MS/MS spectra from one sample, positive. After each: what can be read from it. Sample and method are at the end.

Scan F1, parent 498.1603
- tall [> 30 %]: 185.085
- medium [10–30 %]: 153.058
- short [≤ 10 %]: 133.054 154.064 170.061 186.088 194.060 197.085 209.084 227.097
Formula candidates: C26H28NO7S+, score 0.11. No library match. Eluted at 152 s.

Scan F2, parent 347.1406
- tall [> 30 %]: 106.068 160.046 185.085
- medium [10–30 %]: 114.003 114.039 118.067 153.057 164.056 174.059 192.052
Losses from the precursor: C6H10O5 to 185.085. No formula scored well. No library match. Eluted at 153 s.

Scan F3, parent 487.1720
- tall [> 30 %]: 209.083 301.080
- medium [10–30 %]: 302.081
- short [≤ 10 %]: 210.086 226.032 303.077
Formula candidates: C24H27N2O9+, score 0.08. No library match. Eluted at 159 s.

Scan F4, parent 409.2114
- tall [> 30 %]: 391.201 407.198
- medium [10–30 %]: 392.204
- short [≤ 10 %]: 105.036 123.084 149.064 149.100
Best ion formula, uncertain: C22H30N2NaO4+. Another ion of the same compound would help confirm this. Eluted at 163 s.
Fragment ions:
391.201 = C22H28N2NaO3+ (loss of H2O)

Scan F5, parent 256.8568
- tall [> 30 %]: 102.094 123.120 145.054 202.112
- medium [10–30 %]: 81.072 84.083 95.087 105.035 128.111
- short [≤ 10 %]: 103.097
No formula scored well. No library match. Eluted at 165 s.

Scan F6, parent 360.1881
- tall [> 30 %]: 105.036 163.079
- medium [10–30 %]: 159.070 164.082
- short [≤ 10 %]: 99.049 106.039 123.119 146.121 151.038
Best ion formula, uncertain: C19H26N3O4+. A better scan would help confirm this. Some main peaks are unassigned, so the spectrum may be mixed. Eluted at 167 s.

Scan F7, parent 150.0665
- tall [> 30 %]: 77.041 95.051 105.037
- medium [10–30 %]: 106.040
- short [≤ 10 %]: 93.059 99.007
C7H8N3O+; most likely C7H7N3O as [M+H]+. No structure assigned. Some main peaks are unassigned, so the spectrum may be mixed. Eluted at 169 s.

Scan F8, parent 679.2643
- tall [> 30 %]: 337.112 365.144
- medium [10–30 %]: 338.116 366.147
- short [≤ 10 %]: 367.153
Formula candidates: C33H43O15+, score 0.28. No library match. Eluted at 172 s.

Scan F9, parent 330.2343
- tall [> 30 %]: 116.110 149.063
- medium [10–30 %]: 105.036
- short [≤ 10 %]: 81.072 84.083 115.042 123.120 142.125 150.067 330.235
Best ion formula, uncertain: C16H30N3O4+. What was isolated is the M+2 isotope of that ion. Eluted at 173 s.

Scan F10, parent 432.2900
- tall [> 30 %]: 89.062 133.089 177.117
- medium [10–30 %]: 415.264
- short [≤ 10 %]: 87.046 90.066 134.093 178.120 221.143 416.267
Best ion formula, uncertain: C24H38N3O4+. A better scan would help confirm this. Eluted at 178 s.
Fragment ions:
415.264 = C24H35N2O4+ (loss of NH3)

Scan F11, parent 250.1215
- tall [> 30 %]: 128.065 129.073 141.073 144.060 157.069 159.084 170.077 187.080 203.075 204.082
Formula candidates: C9H20N3O3S+, score 0.15. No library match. Eluted at 188 s.

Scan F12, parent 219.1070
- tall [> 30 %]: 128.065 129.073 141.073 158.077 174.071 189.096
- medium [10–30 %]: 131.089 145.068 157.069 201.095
Losses from the precursor: H2O to 201.095, CH2O to 189.096. Formula candidates: C10H19O3S+, score 0.46. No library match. Eluted at 188 s.

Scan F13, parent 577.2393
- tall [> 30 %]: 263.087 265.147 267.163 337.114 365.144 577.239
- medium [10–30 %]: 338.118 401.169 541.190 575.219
Formula candidates: C27H37N4O8S+, score 0.18. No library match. Eluted at 210 s.

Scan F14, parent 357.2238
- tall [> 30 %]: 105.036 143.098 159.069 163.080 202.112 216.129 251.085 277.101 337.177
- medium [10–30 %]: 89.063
No formula scored well. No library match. Eluted at 211 s.

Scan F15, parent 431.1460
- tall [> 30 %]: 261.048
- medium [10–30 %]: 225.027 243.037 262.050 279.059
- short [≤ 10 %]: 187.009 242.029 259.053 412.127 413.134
Likely metal adduct ion. Eluted at 211 s.

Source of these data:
Organism or sample type: Homo sapiens
Instrument: maXis
Preparation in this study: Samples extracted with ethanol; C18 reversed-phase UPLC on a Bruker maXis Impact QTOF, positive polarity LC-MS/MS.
Clinical group: healthy late preterm infant
Material: oral cavity swab
Method: C18 RP-UPLC maXis Impact positive mode
Keywords: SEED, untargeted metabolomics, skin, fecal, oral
